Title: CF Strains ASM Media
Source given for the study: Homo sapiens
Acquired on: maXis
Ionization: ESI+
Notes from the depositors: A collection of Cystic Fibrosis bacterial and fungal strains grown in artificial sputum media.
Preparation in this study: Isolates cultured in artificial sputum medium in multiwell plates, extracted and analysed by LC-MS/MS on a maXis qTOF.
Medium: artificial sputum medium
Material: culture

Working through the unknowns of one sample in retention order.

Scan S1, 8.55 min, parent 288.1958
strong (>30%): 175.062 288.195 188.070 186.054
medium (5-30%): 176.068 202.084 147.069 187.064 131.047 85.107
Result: The ion is C18H26NO2+.

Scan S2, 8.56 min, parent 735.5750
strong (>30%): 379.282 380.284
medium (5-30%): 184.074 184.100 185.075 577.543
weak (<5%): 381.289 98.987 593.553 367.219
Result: Ion formula probably C42H80NaO8+. This scan alone may not settle the call. Confidence 0.79.

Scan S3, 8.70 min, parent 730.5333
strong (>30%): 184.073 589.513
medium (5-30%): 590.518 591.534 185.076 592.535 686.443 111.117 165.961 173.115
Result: Ion formula probably C40H77NO8P+. Confidence 0.75.
Annotated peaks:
- 111.117 C8H15+
- 184.073 C5H15NO4P+
- 591.534 C38H71O4+

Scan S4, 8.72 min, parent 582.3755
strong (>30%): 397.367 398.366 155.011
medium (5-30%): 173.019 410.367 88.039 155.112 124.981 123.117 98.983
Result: Tentatively the lipid PS O-22:0 (C28H56NO9P, [M+H]+). Confidence 0.58.
Annotated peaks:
- 88.039 C3H6NO2+
- 98.983 H4O4P+
- 123.117 C9H15+
- 155.011 C3H8O5P+
- 397.367 C25H49O3+
- 398.366 C24H48NO3+

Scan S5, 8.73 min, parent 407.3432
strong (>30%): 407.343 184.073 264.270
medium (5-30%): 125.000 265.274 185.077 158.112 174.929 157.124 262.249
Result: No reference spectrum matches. Formula: undetermined.

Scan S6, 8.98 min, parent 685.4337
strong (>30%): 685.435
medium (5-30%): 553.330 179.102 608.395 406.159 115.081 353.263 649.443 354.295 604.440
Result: Ion formula probably C42H63NaO4P+. Another ion of the same compound would help confirm this.

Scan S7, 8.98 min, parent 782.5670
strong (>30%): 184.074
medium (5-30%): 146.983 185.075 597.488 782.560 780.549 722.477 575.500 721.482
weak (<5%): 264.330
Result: Ion formula probably C44H81NO8P+. Likely class: Glycerophospholipids. Confidence 0.70.
Annotated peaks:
- 146.983 C4H4O4P+
- 184.074 C5H15NO4P+
- 782.560 C44H81NO8P+ precursor

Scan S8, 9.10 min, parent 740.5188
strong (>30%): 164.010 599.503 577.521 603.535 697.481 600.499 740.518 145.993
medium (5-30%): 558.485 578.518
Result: Ion formula probably C41H75NO8P+. This scan alone may not settle the call. Confidence 0.78.
Annotated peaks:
- 164.010 C4H7NO4P+
- 577.521 C37H69O4+
- 578.518 C36H68NO4+
- 599.503 C39H67O4+
- 600.499 C38H66NO4+
- 603.535 C39H71O4+
- 697.481 C39H70O8P+ (loss of C2H5N)
- 740.518 C41H75NO8P+ precursor

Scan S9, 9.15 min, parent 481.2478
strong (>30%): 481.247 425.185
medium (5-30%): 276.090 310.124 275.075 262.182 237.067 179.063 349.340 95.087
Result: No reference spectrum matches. Formula: undetermined. Losses from the precursor: C4H8 to 425.185. Small ions: 95.087 C7H11+.

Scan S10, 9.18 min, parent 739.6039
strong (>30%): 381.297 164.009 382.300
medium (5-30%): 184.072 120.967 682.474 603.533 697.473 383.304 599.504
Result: The ion is C42H84NaO8+. This scan alone may not settle the call. Confidence 0.94.
Annotated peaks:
- 381.297 C21H42NaO4+

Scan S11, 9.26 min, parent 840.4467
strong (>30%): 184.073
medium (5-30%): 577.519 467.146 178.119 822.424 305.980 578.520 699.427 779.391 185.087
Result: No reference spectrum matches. Formula: undetermined. Losses from the precursor: C2H8NO4P to 699.427.

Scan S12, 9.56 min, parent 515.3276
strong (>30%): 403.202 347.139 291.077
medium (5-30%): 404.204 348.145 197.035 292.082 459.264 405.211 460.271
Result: C31H48O4P+; most likely C31H47O4P as [M+H]+. No structure assigned. Confidence 0.86.
Annotated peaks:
- 197.035 C9H10O3P+
- 291.077 C15H16O4P+
- 347.139 C19H24O4P+
- 403.202 C23H32O4P+
- 459.264 C27H40O4P+ (loss of C4H8)
Chance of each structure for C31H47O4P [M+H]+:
- CC(=O)CP(=O)(Oc1ccc(C(C)(C)C)cc1C(C)(C)C)Oc1ccc(C(C)(C)C)cc1C(C)(C)C (in silico), p=0.06
- CC(C)(C)c1cc2c(c(C(C)(C)C)c1)OP(=O)(O)Oc1c(cc(C(C)(C)C)cc1C(C)(C)C)CCC2, p=0.06
- none of these, p=0.88

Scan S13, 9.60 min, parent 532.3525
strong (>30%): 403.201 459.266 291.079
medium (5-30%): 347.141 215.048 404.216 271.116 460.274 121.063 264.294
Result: Ion formula probably C33H46N3O3+. Confidence 0.60.
Annotated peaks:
- 347.141 C21H19N2O3+
- 403.201 C25H27N2O3+
- 459.266 C29H35N2O3+ (loss of C4H11N)

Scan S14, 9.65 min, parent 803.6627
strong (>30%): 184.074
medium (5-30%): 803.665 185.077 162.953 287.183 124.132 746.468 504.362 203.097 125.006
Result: Likely the lipid SM 40:1;O3 (C45H91N2O7P, [M+H]+). Confidence 0.75.
Annotated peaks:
- 162.953 C2N2O5P+
- 184.074 C5H15NO4P+
- 803.665 C45H92N2O7P+ precursor

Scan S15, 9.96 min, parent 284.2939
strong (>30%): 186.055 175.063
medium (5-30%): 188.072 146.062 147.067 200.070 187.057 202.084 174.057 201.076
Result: Ion formula probably C18H38NO+. This scan alone may not settle the call. Much of the strong signal is not assigned to this ion.

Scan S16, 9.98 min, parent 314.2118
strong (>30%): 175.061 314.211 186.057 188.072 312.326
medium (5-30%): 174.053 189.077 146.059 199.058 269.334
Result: C20H28NO2+; most likely C20H27NO2 as [M+H]+. No structure assigned.

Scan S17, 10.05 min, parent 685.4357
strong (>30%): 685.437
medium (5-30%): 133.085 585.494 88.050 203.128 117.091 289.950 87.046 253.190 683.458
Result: The ion is C42H63NaO4P+. Another ion of the same compound would help confirm this.

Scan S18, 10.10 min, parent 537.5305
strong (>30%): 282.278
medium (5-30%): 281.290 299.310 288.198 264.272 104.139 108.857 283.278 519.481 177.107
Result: Ion formula probably C34H69N2O2+. This scan alone may not settle the call. Much of the strong signal is not assigned to this ion.

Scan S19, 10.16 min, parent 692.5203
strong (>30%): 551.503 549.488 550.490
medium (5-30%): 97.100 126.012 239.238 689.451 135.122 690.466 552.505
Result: Ion formula probably C37H75NO8P+.

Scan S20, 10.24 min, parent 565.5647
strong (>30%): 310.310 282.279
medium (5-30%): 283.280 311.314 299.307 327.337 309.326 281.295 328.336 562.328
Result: [M+H]+ of C36H72N2O2; probably N-[2-(hexadecanoylamino)ethyl]octadecanamide, CCCCCCCCCCCCCCCCCC(=O)NCCNC(=O)CCCCCCCCCCCCCCC or a near isomer. Confidence 0.71.
Annotated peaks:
- 281.295 C18H37N2+
- 282.279 C18H36NO+
- 299.307 C18H39N2O+
- 309.326 C20H41N2+
- 310.310 C20H40NO+
- 327.337 C20H43N2O+
Chance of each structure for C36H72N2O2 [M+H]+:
- N-[2-(hexadecanoylamino)ethyl]octadecanamide, CCCCCCCCCCCCCCCCCC(=O)NCCNC(=O)CCCCCCCCCCCCCCC, p=0.71
- none of these, p=0.29

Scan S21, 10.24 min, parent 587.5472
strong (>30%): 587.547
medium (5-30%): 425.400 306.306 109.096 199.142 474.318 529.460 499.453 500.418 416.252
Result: The ion is C36H72N2NaO2+. Another ion of the same compound would help confirm this.

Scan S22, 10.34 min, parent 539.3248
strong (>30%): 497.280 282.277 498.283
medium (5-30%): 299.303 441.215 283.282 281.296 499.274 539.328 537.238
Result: Ion formula probably C31H49NaO4P+. Another ion of the same compound would help confirm this.

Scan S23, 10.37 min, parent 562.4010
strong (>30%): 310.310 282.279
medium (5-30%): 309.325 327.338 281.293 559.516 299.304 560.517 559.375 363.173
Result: Ion formula probably C33H57NO4P+. Confidence 0.52.
Annotated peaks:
- 282.279 C18H36NO+
- 310.310 C20H40NO+
- 363.173 C20H28O4P+
Chance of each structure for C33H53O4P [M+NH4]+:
- bis(2,4-ditert-butylphenyl) pentyl phosphate, CCCCCOP(=O)(Oc1ccc(C(C)(C)C)cc1C(C)(C)C)Oc1ccc(C(C)(C)C)cc1C(C)(C)C, p=0.12
- none of these, p=0.88

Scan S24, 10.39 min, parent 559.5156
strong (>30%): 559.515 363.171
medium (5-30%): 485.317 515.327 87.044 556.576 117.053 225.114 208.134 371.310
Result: Ion formula probably C34H68N2NaO2+. Another ion of the same compound would help confirm this. Much of the strong signal is not assigned to this ion.

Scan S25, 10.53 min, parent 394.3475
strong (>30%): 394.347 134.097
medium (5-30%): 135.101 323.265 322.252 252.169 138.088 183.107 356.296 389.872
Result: [M+H]+ of C28H43N; a weak lead is DODPA, CC(C)(C)CC(C)(C)c1ccc(Nc2ccc(C(C)(C)CC(C)(C)C)cc2)cc1 or something close to it.

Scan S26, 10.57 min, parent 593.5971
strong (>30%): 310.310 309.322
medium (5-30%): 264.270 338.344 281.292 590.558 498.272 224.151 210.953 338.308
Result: Ion formula probably C38H77N2O2+. The call may need more than this one scan. Much of the strong signal is not assigned to this ion.

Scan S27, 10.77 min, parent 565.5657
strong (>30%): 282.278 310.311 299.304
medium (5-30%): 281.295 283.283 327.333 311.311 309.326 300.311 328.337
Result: [M+H]+ of C36H72N2O2; probably N-[2-(hexadecanoylamino)ethyl]octadecanamide, CCCCCCCCCCCCCCCCCC(=O)NCCNC(=O)CCCCCCCCCCCCCCC or a near isomer. This scan alone may not settle the call. Confidence 0.73.
Annotated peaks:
- 281.295 C18H37N2+
- 282.278 C18H36NO+
- 299.304 C18H39N2O+
- 309.326 C20H41N2+
- 310.311 C20H40NO+
Chance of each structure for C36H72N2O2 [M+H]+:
- N-[2-(hexadecanoylamino)ethyl]octadecanamide, CCCCCCCCCCCCCCCCCC(=O)NCCNC(=O)CCCCCCCCCCCCCCC, p=0.73
- none of these, p=0.27

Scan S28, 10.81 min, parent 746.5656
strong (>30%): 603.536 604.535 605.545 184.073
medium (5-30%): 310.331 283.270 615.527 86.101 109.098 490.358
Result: Ion formula probably C41H81NO8P+. Confidence 0.58.
Annotated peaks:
- 184.073 C5H15NO4P+
- 603.536 C39H71O4+

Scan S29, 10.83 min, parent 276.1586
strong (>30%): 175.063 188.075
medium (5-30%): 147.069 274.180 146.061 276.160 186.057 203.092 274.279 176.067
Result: C16H22NO3+; most likely C16H21NO3 as [M+H]+. No structure assigned. Confidence 0.85.
Annotated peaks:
- 146.061 C9H8NO+
- 276.160 C16H22NO3+ precursor
Chance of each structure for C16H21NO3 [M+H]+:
- 3-hydroxy-2-(7-hydroxyheptyl)-1H-quinolin-4-one, OCCCCCCCc1nc2ccccc2c(O)c1O (in silico), p=0.11
- none of these, p=0.89

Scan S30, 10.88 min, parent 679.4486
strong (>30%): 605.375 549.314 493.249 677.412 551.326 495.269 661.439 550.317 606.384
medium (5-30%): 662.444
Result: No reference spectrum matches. Formula: undetermined. Losses from the precursor: H2O to 661.439.

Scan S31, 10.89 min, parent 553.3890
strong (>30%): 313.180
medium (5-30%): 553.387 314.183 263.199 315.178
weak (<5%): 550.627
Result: Ion formula probably C30H58NaO5S+. Confidence 0.71.
Annotated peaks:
- 313.180 C15H30NaO3S+
- 553.387 C30H58NaO5S+ precursor
Chance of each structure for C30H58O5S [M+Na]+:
- Didodecyl 3,3'-sulphinylbispropionate, CCCCCCCCCCCCOC(=O)CC[S+]([O-])CCC(=O)OCCCCCCCCCCCC, p=0.37
- none of these, p=0.63

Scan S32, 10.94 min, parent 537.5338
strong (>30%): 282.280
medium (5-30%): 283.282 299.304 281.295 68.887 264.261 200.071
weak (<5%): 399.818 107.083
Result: C34H69N2O2+; most likely C34H68N2O2 as [M+H]+. No structure assigned. This scan alone may not settle the call. Confidence 0.74.
Annotated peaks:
- 281.295 C18H37N2+
- 282.280 C18H36NO+
- 299.304 C18H39N2O+
Chance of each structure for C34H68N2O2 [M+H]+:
- N-[2-(hexadecanoylamino)ethyl]hexadecanamide, CCCCCCCCCCCCCCCC(=O)NCCNC(=O)CCCCCCCCCCCCCCC, p=0.21
- 2-hexyl-N-[2-(2-hexyldecanoylamino)ethyl]decanamide, CCCCCCCCC(CCCCCC)C(=O)NCCNC(=O)C(CCCCCC)CCCCCCCC, p=0.03
- none of these, p=0.76

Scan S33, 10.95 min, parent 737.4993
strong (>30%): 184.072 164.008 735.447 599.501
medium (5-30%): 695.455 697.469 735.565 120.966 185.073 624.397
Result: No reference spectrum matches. Formula: undetermined. Losses from the precursor: C3H6 to 695.455.

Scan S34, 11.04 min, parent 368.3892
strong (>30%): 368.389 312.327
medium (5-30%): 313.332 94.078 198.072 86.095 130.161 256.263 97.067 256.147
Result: Ion formula probably C24H50NO+.
